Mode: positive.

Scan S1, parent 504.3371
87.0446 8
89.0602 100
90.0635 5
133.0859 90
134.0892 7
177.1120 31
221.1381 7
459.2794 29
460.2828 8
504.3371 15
Tentatively CCOCCOCCOCCOCCOCCOCCOCCOCCOCCOCCO (C22H46O11, [M+NH4]+). Class: Organooxygen compounds. It comes off at 135 s.
Peak assignments: 87.0446 C4H7O2+; 89.0602 C4H9O2+; 133.0859 C6H13O3+; 177.1120 C8H17O4+; 221.1381 C10H21O5+; 459.2794 C20H43O11+ (C2H7N lost); 504.3371 C22H50NO11+ (precursor)
Structure candidates for C22H46O11 [M+NH4]+, most likely first: CCOCCOCCOCCOCCOCCOCCOCCOCCOCCOCCO, p=0.64; OCCOCCOCCOCCOCCCCOCCOCCOCCOCCOCCO, p=0.03; not listed, p=0.33

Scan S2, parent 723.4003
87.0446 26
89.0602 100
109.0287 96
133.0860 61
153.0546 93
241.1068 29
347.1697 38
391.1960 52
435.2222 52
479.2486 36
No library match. Formula: undetermined. Small ions: 133.0860 C6H13O3+, 109.0287 C6H5O2+, 89.0602 C4H9O2+, 87.0446 C4H7O2+. It comes off at 145 s.

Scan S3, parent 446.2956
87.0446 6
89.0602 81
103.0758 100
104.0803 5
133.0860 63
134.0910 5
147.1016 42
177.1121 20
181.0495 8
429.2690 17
Likely nonaethylene glycol monomethyl ether, COCCOCCOCCOCCOCCOCCOCCOCCOCCO (C19H40O10, [M+NH4]+). Class: Organooxygen compounds. It comes off at 147 s.
Peak assignments: 87.0446 C4H7O2+; 89.0602 C4H9O2+; 103.0758 C5H11O2+ (*CCOCCOC); 133.0860 C6H13O3+; 147.1016 C7H15O3+ (*CCOCCOCCOC); 177.1121 C8H17O4+; 181.0495 C9H9O4+; 429.2690 C19H41O10+ (NH3 lost)
Structure candidates for C19H40O10 [M+NH4]+, most likely first: nonaethylene glycol monomethyl ether, COCCOCCOCCOCCOCCOCCOCCOCCOCCO, p=0.73; not listed, p=0.27

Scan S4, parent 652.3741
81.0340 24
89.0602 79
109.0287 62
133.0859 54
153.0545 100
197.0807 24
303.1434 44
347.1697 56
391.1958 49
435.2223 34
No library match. Formula: undetermined. Small ions: 133.0859 C6H13O3+, 109.0287 C6H5O2+, 89.0602 C4H9O2+, 81.0340 C5H5O+. It comes off at 140 s.

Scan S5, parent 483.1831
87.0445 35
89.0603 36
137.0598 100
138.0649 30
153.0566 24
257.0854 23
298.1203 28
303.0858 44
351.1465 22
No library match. Formula: undetermined. Small ions: 89.0603 C4H9O2+, 87.0445 C4H7O2+. It comes off at 133 s.

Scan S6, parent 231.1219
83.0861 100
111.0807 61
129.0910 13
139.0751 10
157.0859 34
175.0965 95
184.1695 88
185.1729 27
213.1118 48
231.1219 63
Ion C11H19O5+, likely [M+H]+ of C11H18O5; structure open. It comes off at 139 s.
Peak assignments: 83.0861 C6H11+; 111.0807 C7H11O+; 129.0910 C7H13O2+; 139.0751 C8H11O2+ (C3H8O3 lost); 157.0859 C8H13O3+ (C3H6O2 lost); 175.0965 C8H15O4+ (C3H4O lost); 213.1118 C11H17O4+ (H2O lost); 231.1219 C11H19O5+ (precursor)
Structure candidates for C11H18O5 [M+H]+, most likely first: 8-(oxiran-2-ylmethoxy)-8-oxooctanoic acid, O=C(O)CCCCCCC(=O)OCC1CO1, p=0.23; not listed, p=0.77

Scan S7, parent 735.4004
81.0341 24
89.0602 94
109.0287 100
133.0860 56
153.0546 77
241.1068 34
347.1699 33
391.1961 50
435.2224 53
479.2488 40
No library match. Formula: undetermined. Small ions: 133.0860 C6H13O3+, 109.0287 C6H5O2+, 89.0602 C4H9O2+, 81.0341 C5H5O+. It comes off at 152 s.

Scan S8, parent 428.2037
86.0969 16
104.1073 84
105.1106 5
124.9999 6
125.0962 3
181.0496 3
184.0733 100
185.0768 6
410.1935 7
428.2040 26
Probably LPC 9:1;O2, C17H34NO9P, as [M+H]+. It comes off at 136 s.
Peak assignments: 86.0969 C5H12N+; 104.1073 C5H14NO+; 124.9999 C2H6O4P+; 184.0733 C5H15NO4P+; 410.1935 C17H33NO8P+ (H2O lost); 428.2040 C17H35NO9P+ (precursor)

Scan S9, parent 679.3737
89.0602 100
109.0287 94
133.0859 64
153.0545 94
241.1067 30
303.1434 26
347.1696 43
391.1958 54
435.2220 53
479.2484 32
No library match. Formula: undetermined. Small ions: 133.0859 C6H13O3+, 109.0287 C6H5O2+, 89.0602 C4H9O2+. It comes off at 141 s.

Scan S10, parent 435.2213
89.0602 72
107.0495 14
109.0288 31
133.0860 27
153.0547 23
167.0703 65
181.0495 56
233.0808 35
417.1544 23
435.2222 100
Tentative composition C18H36NaO10+. This ion alone may not settle the call. It comes off at 147 s.
Peak assignments: 89.0602 C4H9O2+; 107.0495 C7H7O+; 109.0288 C6H5O2+; 133.0860 C6H13O3+; 153.0547 C8H9O3+; 167.0703 C9H11O3+; 181.0495 C9H9O4+; 233.0808 C13H13O4+; 435.2222 C18H36NaO10+ (precursor)

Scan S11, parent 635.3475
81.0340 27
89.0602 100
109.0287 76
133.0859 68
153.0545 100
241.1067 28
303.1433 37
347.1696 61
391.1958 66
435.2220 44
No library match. Formula: undetermined. Small ions: 133.0859 C6H13O3+, 109.0287 C6H5O2+, 89.0602 C4H9O2+, 81.0340 C5H5O+. It comes off at 135 s.

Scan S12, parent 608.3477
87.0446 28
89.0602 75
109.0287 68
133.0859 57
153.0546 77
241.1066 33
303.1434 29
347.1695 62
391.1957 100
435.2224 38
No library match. Formula: undetermined. Small ions: 133.0859 C6H13O3+, 109.0287 C6H5O2+, 89.0602 C4H9O2+, 87.0446 C4H7O2+. It comes off at 139 s.

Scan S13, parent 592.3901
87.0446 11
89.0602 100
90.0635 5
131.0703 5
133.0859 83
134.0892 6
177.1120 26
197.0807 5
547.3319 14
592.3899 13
Ion C26H58NO13+, likely [M+NH4]+ of C26H54O13; structure open. It comes off at 146 s.
Peak assignments: 87.0446 C4H7O2+; 89.0602 C4H9O2+; 131.0703 C6H11O3+; 133.0859 C6H13O3+; 177.1120 C8H17O4+; 197.0807 C10H13O4+; 547.3319 C24H51O13+ (C2H7N lost); 592.3899 C26H58NO13+ (precursor)
Structure candidates for C26H54O13 [M+NH4]+, most likely first: CCOCCOCCOCCOCCOCCOCCOCCOCCOCCOCCOCCOCCO, p=0.43; OCCOCCOCCOCCOCCOCCCCOCCOCCOCCOCCOCCOCCO, p=0.05; not listed, p=0.52

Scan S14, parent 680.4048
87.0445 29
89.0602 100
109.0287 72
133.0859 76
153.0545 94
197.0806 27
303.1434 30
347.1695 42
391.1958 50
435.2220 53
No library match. Formula: undetermined. Small ions: 133.0859 C6H13O3+, 109.0287 C6H5O2+, 89.0602 C4H9O2+, 87.0445 C4H7O2+. It comes off at 137 s.

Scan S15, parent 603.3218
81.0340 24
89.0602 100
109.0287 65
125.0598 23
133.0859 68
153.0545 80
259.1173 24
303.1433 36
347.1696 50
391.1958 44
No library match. Formula: undetermined. Small ions: 133.0859 C6H13O3+, 125.0598 C7H9O2+, 109.0287 C6H5O2+, 89.0602 C4H9O2+, 81.0340 C5H5O+. It comes off at 135 s.

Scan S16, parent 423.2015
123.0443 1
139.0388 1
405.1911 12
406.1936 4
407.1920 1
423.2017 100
Ion C22H31O8+, likely [M+H]+ of C22H30O8; structure open. A better scan would help confirm this. It comes off at 138 s.
Peak assignments: 123.0443 C7H7O2+; 139.0388 C7H7O3+; 405.1911 C22H29O7+ (H2O lost); 423.2017 C22H31O8+ (precursor)
Structure candidates for C22H30O8 [M+H]+, most likely first: 5,5'-Dimethoxysecoisolariciresinol, COc1cc(CC(CO)C(CO)Cc2cc(OC)c(O)c(OC)c2)cc(OC)c1O, p=0.40; COc1cc(CC(O)C(O)CC(O)CCc2cc(OC)c(O)c(OC)c2)ccc1O, p=0.03; not listed, p=0.57

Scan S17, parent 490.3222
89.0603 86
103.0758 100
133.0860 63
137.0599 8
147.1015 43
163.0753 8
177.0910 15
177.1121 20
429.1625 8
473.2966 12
Likely COCCOCCOCCOCCOCCOCCOCCOCCOCCOCCO (C21H44O11, [M+NH4]+). Class: Organooxygen compounds. It comes off at 152 s.
Peak assignments: 89.0603 C4H9O2+; 103.0758 C5H11O2+ (*CCOCCOC); 133.0860 C6H13O3+; 137.0599 C8H9O2+; 147.1015 C7H15O3+ (*CCOCCOCCOC); 163.0753 C10H11O2+; 177.0910 C11H13O2+; 177.1121 C8H17O4+; 473.2966 C21H45O11+ (NH3 lost)
Structure candidates for C21H44O11 [M+NH4]+, most likely first: COCCOCCOCCOCCOCCOCCOCCOCCOCCOCCO, p=0.74; not listed, p=0.26

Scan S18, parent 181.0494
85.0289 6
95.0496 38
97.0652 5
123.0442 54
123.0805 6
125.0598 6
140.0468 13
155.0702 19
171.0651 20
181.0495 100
Likely Syringic acid, COc1cc(C(=O)O)cc(OC)c1O or a close isomer (C9H10O5, [M+H-H2O]+). It comes off at 142 s.
Peak assignments: 85.0289 C4H5O2+ (C5H4O2 lost); 95.0496 C6H7O+ (C3H2O3 lost); 97.0652 C6H9O+ (C3O3 lost); 123.0442 C7H7O2+ (C2H2O2 lost); 125.0598 C7H9O2+ (C2O2 lost); 140.0468 C7H8O3+•; 181.0495 C9H9O4+ (precursor)
Structure candidates for C9H10O5 [M+H-H2O]+, most likely first: Syringic acid, COc1cc(C(=O)O)cc(OC)c1O, p=0.41; not listed, p=0.59

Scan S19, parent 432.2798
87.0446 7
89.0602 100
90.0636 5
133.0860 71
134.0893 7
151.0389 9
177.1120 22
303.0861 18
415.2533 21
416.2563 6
Likely Nonaethylene glycol, OCCOCCOCCOCCOCCOCCOCCOCCOCCO (C18H38O10, [M+NH4]+). Class: Organooxygen compounds. It comes off at 133 s.
Peak assignments: 87.0446 C4H7O2+; 89.0602 C4H9O2+ (*CCOCCO); 133.0860 C6H13O3+ (*CCOCCOCCO); 151.0389 C8H7O3+; 177.1120 C8H17O4+ (*CCOCCOCCOCCO); 415.2533 C18H39O10+ (NH3 lost)
Structure candidates for C18H38O10 [M+NH4]+, most likely first: Nonaethylene glycol, OCCOCCOCCOCCOCCOCCOCCOCCOCCO, p=0.86; not listed, p=0.14

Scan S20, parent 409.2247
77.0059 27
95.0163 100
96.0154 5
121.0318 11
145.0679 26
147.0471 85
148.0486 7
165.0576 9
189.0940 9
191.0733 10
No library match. Formula candidates: C19H37O7S+ (85% of fragment height). It comes off at 145 s.

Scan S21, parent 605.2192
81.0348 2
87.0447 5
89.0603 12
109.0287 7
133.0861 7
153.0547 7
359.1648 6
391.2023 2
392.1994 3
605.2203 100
Ion C28H38NaO13+, likely [M+Na]+ of C28H38O13; structure open. A better scan would help confirm this. It comes off at 143 s.
Peak assignments: 87.0447 C4H7O2+; 89.0603 C4H9O2+; 109.0287 C6H5O2+; 133.0861 C6H13O3+; 153.0547 C8H9O3+; 392.1994 C25H28O4+•; 605.2203 C28H38NaO13+ (precursor)
Structure candidates for C28H38O13 [M+Na]+, most likely first: Lyoniresinol 9'-glucoside, COc1cc(C2c3c(cc(OC)c(O)c3OC)CC(CO)C2COC2OC(CO)C(O)C(O)C2O)cc(OC)c1O, p=0.39; Lyoniresinol 9-glucoside, COc1cc(C2c3c(cc(OC)c(O)c3OC)CC(COC3OC(CO)C(O)C(O)C3O)C2CO)cc(OC)c1O, p=0.07; not listed, p=0.54

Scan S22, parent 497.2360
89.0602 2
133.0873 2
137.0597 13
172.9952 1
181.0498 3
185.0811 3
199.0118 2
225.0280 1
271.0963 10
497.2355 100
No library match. Formula: undetermined. Small ions: 89.0602 C4H9O2+. It comes off at 134 s.

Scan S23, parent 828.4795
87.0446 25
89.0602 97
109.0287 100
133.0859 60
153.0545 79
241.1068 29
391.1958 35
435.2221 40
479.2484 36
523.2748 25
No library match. Formula: undetermined. Small ions: 133.0859 C6H13O3+, 109.0287 C6H5O2+, 89.0602 C4H9O2+, 87.0446 C4H7O2+. It comes off at 152 s.

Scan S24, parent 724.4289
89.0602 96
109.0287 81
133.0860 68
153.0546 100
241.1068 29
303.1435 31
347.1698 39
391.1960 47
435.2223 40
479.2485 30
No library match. Formula candidates: C38H62NO12+ (94% of fragment height); C35H66NO12S+ (94% of fragment height). Small ions: 133.0860 C6H13O3+, 109.0287 C6H5O2+, 89.0602 C4H9O2+. It comes off at 143 s.

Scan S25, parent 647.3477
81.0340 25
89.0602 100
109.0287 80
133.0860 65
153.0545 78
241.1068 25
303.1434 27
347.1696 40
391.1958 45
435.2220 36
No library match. Formula: undetermined. Small ions: 133.0860 C6H13O3+, 109.0287 C6H5O2+, 89.0602 C4H9O2+, 81.0340 C5H5O+. It comes off at 141 s.

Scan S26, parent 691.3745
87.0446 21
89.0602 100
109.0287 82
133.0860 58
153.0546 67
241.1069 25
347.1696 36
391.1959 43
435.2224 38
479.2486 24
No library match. Formula: undetermined. Small ions: 133.0860 C6H13O3+, 109.0287 C6H5O2+, 89.0602 C4H9O2+, 87.0446 C4H7O2+. It comes off at 144 s.

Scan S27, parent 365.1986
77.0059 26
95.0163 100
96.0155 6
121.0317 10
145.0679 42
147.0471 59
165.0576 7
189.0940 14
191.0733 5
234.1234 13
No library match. Formula candidates: C17H33O6S+ (77% of fragment height). It comes off at 138 s.

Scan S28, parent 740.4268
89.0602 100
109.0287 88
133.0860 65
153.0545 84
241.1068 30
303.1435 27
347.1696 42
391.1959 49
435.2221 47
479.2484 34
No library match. Formula: undetermined. Small ions: 133.0860 C6H13O3+, 109.0287 C6H5O2+, 89.0602 C4H9O2+. It comes off at 144 s.

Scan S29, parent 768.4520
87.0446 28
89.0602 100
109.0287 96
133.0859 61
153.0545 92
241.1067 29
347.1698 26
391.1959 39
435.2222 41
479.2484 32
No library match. Formula: undetermined. Small ions: 133.0859 C6H13O3+, 109.0287 C6H5O2+, 89.0602 C4H9O2+, 87.0446 C4H7O2+. It comes off at 148 s.

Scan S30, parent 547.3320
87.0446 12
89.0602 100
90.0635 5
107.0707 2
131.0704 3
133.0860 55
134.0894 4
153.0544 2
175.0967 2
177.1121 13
Likely dodecaethylene glycol, OCCOCCOCCOCCOCCOCCOCCOCCOCCOCCOCCOCCO (C24H50O13, [M+H]+). Class: Organooxygen compounds. It comes off at 146 s.
Peak assignments: 87.0446 C4H7O2+; 89.0602 C4H9O2+ (*CCOCCO); 133.0860 C6H13O3+ (*CCOCCOCCO); 177.1121 C8H17O4+ (*CCOCCOCCOCCO)
Structure candidates for C24H50O13 [M+H]+, most likely first: dodecaethylene glycol, OCCOCCOCCOCCOCCOCCOCCOCCOCCOCCOCCOCCO, p=0.84; not listed, p=0.16

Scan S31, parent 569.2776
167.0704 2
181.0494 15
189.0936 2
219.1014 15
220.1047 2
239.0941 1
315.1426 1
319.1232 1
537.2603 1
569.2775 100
Ion C23H46NaO14+, likely [M+Na]+ of C23H46O14; structure open. This ion alone may not settle the call. It comes off at 134 s.
Peak assignments: 167.0704 C9H11O3+; 181.0494 C9H9O4+; 219.1014 C13H15O3+; 315.1426 C13H24NaO7+; 319.1232 C10H23O11+; 569.2775 C23H46NaO14+ (precursor)

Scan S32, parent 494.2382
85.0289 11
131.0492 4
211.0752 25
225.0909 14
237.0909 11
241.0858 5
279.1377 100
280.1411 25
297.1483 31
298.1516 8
Ion C25H36NO9+, likely [M+NH4]+ of C25H32O9; structure open. It comes off at 142 s.

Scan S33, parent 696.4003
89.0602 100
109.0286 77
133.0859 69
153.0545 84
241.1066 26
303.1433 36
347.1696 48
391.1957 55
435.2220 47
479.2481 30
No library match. Formula: undetermined. Small ions: 133.0859 C6H13O3+, 109.0286 C6H5O2+, 89.0602 C4H9O2+. It comes off at 140 s.

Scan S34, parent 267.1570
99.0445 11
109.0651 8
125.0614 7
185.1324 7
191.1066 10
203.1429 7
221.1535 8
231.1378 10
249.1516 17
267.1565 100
Tentative composition C13H24NaO4+. The call may need more than this one scan. It comes off at 134 s.

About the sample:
Listed for the study as a whole: Homo sapiens, environmental samples
Acquired on: Orbitrap (Q-Exactive)
Study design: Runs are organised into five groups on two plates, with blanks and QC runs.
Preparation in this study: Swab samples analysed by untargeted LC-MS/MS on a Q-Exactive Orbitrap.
Material: swab
Accession: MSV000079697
